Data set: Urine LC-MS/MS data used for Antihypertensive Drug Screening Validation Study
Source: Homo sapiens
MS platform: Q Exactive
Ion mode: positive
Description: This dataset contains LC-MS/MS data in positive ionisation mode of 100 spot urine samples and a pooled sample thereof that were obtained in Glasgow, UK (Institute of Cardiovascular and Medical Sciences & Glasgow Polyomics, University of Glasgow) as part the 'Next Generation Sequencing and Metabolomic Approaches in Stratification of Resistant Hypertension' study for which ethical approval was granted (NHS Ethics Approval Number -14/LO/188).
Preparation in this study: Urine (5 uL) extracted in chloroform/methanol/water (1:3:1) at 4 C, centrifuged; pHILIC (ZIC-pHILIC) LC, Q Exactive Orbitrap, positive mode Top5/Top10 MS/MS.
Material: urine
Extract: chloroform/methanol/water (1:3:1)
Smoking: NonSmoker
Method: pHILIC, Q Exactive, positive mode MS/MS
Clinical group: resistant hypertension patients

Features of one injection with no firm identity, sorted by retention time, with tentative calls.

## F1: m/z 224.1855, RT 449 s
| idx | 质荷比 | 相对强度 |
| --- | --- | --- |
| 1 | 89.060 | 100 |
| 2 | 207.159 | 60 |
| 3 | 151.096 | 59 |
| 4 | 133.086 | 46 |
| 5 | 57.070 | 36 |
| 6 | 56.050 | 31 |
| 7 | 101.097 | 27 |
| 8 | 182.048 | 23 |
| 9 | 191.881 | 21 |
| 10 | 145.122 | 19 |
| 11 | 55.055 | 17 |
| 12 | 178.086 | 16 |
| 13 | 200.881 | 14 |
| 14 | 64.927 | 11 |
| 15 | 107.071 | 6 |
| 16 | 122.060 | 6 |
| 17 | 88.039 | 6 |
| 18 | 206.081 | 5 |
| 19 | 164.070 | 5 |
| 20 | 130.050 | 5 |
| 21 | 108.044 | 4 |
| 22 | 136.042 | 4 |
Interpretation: No confident formula. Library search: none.

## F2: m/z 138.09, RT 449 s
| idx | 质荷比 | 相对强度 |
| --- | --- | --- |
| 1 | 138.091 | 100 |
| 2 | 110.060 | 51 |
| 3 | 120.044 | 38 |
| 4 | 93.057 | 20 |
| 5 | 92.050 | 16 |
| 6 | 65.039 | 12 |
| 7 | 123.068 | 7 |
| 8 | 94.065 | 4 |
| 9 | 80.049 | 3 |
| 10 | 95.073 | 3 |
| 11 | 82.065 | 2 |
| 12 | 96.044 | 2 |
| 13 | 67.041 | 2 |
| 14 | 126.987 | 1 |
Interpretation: Fragments with one fitting formula: 110.060 C6H8NO+, 94.065 C6H8N+, 92.050 C6H6N+, 80.049 C5H6N+, 65.039 C5H5+. No confident formula. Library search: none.

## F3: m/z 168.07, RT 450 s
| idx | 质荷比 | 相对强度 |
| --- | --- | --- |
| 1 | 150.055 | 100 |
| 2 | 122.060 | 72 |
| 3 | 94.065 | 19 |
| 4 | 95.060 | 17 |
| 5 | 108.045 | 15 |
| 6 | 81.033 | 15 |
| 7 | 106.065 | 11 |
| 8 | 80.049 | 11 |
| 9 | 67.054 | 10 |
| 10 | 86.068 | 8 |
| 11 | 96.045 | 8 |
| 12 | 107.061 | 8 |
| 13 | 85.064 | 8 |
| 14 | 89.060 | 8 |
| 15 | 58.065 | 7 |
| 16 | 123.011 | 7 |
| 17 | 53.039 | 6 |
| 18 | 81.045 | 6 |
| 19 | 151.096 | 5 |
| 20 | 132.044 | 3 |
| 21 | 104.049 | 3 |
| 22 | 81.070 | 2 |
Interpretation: Fragments with one fitting formula: 106.065 C7H8N+, 95.060 C5H7N2+, 94.065 C6H8N+, 89.060 C4H9O2+, 58.065 C3H8N+. No confident formula. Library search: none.

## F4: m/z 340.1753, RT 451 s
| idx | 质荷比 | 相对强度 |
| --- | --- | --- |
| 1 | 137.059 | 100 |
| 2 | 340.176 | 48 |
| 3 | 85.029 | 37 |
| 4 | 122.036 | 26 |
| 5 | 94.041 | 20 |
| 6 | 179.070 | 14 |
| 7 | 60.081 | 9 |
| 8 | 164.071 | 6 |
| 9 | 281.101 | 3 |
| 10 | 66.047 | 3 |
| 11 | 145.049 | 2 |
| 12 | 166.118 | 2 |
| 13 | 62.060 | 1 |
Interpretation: Fragments with one fitting formula: 85.029 C4H5O2+, 60.081 C3H10N+. Commonly read as 85.029 (the acylcarnitine marker), though other structures fit. No confident formula. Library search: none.

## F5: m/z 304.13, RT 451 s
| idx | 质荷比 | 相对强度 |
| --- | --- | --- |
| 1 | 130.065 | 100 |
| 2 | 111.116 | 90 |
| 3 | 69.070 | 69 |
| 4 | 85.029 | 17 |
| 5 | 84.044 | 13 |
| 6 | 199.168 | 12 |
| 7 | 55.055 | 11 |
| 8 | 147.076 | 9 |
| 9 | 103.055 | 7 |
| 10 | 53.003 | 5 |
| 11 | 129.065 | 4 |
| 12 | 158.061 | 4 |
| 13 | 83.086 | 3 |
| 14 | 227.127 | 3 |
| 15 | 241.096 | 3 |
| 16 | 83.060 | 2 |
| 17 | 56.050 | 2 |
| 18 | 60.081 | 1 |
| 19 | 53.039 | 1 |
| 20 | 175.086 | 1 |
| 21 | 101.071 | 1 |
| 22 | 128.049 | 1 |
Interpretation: Fragments with one fitting formula: 130.065 C9H8N+, 103.055 C8H7+, 85.029 C4H5O2+, 84.044 C4H6NO+, 69.070 C5H9+. Commonly read as 130.065 (indole methylene), 85.029 (the acylcarnitine marker), though other structures fit. No confident formula. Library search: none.

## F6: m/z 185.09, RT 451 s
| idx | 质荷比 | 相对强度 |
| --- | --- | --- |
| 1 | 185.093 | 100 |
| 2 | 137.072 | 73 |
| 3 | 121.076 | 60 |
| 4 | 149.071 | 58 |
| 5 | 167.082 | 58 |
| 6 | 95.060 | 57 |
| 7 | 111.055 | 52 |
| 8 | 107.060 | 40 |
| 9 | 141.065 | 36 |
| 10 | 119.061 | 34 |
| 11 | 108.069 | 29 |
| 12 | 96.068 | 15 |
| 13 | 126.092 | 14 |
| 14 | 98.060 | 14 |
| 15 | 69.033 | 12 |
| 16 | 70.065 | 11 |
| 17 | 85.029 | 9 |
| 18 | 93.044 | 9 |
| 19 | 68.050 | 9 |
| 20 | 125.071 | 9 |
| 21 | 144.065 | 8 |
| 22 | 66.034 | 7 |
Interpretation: Fragments with one fitting formula: 144.065 C6H10NO3+, 141.065 C6H9N2O2+, 125.071 C6H9N2O+, 111.055 C5H7N2O+, 93.044 C5H5N2+, 70.065 C4H8N+. Commonly read as 70.065 (proline immonium), though other structures fit. No confident formula. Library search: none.

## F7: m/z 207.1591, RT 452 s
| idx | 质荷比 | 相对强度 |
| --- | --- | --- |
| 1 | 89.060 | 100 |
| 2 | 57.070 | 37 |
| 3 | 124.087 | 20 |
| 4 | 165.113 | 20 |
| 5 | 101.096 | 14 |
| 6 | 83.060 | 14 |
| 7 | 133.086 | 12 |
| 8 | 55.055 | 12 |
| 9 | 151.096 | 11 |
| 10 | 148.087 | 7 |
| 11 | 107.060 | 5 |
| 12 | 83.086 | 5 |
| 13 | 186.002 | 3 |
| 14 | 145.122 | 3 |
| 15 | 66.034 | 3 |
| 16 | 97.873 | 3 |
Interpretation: Fragments with one fitting formula: 165.113 C8H13N4+, 148.087 C8H10N3+, 133.086 C6H13O3+, 124.087 C6H10N3+, 101.096 C6H13O+, 89.060 C4H9O2+, 83.060 C4H7N2+, 57.070 C4H9+. Commonly read as 89.060 (polyethylene glycol unit), though other structures fit. No confident formula. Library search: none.

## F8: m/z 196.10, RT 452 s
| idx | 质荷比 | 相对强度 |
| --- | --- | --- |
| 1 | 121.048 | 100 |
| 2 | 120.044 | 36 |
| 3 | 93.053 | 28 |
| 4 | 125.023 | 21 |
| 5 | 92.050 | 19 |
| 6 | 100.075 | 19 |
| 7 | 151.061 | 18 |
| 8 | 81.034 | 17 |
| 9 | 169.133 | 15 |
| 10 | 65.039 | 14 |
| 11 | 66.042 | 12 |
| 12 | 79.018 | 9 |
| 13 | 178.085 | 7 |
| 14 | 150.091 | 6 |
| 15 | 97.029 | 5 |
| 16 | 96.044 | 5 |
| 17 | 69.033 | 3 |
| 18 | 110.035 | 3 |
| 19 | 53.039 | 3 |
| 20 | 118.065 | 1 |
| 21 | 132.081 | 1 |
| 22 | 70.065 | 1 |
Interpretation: No confident formula. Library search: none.

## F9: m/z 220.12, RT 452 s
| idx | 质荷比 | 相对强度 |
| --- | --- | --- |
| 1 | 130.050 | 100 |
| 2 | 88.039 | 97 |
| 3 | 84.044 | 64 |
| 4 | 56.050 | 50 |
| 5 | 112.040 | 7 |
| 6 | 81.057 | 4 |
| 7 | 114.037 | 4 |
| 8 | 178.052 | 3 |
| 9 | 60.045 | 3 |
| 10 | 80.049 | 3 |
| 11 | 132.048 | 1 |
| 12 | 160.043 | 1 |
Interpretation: Fragments with one fitting formula: 130.050 C5H8NO3+, 84.044 C4H6NO+, 56.050 C3H6N+. Commonly read as 84.044 (glutamate or glutamine fragment), though other structures fit. No confident formula. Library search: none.

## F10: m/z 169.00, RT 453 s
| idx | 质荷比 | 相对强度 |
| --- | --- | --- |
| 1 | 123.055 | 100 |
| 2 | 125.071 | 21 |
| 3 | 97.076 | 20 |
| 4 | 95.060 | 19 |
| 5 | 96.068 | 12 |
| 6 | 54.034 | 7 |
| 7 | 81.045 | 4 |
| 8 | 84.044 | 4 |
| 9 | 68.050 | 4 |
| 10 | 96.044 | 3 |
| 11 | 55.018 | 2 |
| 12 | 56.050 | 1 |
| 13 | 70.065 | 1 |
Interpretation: No confident formula. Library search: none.

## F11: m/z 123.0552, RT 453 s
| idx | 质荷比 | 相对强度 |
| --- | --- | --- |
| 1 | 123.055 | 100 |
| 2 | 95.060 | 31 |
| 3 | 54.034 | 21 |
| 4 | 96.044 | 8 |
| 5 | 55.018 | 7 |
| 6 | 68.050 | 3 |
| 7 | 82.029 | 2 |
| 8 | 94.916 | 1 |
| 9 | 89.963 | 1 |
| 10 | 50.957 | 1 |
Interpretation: Fragments with one fitting formula: 96.044 C5H6NO+, 95.060 C5H7N2+, 82.029 C4H4NO+, 68.050 C4H6N+, 55.018 C3H3O+. No confident formula. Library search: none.

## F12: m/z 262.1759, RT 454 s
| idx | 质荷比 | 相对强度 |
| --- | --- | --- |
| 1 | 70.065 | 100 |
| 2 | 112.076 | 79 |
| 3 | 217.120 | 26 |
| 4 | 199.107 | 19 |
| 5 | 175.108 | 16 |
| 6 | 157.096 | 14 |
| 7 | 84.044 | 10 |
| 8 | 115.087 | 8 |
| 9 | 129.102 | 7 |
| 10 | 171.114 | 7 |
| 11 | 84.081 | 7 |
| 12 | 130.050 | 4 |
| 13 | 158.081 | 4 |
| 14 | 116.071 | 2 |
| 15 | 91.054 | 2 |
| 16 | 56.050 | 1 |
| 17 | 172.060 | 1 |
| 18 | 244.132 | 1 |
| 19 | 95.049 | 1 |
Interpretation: Fragments with one fitting formula: 112.076 C6H10NO+, 84.081 C5H10N+, 84.044 C4H6NO+, 70.065 C4H8N+. Commonly read as 70.065 (proline immonium), though other structures fit. No confident formula. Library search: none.

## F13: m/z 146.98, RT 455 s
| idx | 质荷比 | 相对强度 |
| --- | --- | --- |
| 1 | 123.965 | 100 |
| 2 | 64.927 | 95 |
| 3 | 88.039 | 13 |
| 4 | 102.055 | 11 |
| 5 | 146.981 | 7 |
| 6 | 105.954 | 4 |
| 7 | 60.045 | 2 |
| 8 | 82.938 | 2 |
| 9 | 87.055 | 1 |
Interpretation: No confident formula. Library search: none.

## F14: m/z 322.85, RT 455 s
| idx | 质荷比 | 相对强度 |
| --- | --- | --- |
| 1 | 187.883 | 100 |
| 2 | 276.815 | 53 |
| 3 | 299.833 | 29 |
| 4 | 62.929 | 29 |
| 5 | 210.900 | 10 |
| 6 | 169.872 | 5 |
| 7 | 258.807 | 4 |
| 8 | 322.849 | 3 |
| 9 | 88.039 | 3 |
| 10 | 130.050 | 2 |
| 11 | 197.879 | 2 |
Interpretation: Likely inorganic or metal-containing ion.

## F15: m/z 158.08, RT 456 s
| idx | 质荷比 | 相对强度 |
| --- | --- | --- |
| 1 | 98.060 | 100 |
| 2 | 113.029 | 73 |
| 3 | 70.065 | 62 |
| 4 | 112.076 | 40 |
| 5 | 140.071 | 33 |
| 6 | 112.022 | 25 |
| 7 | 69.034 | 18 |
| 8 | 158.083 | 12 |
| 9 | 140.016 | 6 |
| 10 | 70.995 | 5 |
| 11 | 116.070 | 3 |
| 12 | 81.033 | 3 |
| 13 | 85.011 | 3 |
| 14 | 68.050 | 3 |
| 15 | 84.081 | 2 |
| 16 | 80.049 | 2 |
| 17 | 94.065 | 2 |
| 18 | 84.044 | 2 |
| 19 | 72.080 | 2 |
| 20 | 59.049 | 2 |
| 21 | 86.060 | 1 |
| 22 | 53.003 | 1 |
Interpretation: Fragments with one fitting formula: 112.076 C6H10NO+, 98.060 C5H8NO+, 70.065 C4H8N+, 69.034 C4H5O+. Commonly read as 70.065 (proline immonium), though other structures fit. No confident formula. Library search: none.

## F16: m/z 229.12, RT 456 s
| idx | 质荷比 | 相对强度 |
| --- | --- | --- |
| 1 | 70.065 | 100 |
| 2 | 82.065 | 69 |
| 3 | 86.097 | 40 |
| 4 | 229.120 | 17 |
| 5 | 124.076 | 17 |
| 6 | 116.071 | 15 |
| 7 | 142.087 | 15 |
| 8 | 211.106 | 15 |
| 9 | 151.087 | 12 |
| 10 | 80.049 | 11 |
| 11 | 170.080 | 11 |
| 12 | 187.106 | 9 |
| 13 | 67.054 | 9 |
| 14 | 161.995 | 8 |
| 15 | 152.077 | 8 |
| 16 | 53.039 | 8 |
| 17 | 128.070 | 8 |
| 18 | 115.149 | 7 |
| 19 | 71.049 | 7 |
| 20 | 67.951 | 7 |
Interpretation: Fragments with one fitting formula: 142.087 C7H12NO2+, 86.097 C5H12N+, 82.065 C5H8N+, 80.049 C5H6N+, 70.065 C4H8N+, 67.054 C5H7+, 53.039 C4H5+. Commonly read as 86.097 (leucine or isoleucine immonium), 70.065 (proline immonium), though other structures fit. No confident formula. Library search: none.

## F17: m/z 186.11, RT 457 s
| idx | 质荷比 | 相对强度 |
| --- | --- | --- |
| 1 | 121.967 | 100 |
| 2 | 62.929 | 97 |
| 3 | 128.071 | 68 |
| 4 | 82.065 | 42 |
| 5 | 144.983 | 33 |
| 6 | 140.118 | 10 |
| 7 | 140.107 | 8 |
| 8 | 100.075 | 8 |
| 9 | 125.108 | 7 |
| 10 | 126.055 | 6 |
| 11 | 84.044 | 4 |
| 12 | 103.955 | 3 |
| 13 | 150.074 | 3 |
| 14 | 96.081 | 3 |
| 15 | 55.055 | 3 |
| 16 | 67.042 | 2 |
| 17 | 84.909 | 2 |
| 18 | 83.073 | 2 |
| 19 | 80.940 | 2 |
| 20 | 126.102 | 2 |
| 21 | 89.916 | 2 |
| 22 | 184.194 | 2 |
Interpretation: Fragments with one fitting formula: 140.118 C7H14N3+, 126.055 C6H8NO2+. No confident formula. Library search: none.

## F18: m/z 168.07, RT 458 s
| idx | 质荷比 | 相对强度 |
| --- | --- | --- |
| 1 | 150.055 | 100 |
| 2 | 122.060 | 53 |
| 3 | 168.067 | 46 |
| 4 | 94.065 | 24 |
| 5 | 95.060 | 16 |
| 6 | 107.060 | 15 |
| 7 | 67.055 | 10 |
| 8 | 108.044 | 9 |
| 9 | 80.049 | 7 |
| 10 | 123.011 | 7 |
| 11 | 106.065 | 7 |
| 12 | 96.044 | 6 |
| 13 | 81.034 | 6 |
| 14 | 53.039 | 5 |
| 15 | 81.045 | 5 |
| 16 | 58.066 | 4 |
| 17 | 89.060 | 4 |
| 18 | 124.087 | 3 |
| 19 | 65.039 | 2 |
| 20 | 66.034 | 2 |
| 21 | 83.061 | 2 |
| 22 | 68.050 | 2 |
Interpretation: Fragments with one fitting formula: 107.060 C6H7N2+, 106.065 C7H8N+, 95.060 C5H7N2+, 94.065 C6H8N+. No confident formula. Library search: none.

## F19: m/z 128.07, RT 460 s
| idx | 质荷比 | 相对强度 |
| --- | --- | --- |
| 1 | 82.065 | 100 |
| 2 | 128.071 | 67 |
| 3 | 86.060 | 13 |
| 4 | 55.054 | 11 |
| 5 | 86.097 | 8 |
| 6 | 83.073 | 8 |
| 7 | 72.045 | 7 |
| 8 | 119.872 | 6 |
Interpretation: Fragments with one fitting formula: 86.060 C4H8NO+, 82.065 C5H8N+, 72.045 C3H6NO+, 55.054 C4H7+. No confident formula. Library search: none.

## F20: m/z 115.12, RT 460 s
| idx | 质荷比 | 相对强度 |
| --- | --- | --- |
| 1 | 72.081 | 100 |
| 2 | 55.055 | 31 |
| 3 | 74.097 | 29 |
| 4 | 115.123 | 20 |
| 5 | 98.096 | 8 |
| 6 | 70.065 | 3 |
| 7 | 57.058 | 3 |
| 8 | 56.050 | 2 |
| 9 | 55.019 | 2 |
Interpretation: No confident formula. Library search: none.

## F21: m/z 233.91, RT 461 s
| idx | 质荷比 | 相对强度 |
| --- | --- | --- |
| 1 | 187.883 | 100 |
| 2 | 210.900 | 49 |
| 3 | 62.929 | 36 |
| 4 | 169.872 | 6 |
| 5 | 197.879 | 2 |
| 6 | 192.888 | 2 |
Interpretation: Likely inorganic or metal-containing ion.

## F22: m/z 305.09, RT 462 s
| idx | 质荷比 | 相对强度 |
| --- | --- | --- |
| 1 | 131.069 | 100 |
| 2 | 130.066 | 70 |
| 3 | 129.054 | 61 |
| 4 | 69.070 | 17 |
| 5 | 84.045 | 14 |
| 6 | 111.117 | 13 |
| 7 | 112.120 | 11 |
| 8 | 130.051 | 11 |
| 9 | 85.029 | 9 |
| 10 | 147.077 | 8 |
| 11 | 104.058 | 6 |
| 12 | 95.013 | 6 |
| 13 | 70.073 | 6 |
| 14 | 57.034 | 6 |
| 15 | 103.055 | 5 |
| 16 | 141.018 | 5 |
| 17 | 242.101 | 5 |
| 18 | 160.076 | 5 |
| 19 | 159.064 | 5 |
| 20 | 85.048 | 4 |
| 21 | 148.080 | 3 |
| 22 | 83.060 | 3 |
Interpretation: Fragments with one fitting formula: 147.077 C5H11N2O3+, 130.066 C9H8N+, 129.054 C6H9O3+, 111.117 C8H15+, 103.055 C8H7+, 95.013 C5H3O2+, 85.029 C4H5O2+, 84.045 C4H6NO+, 69.070 C5H9+, 57.034 C3H5O+. Commonly read as 130.066 (indole methylene), though other structures fit. No confident formula. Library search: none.
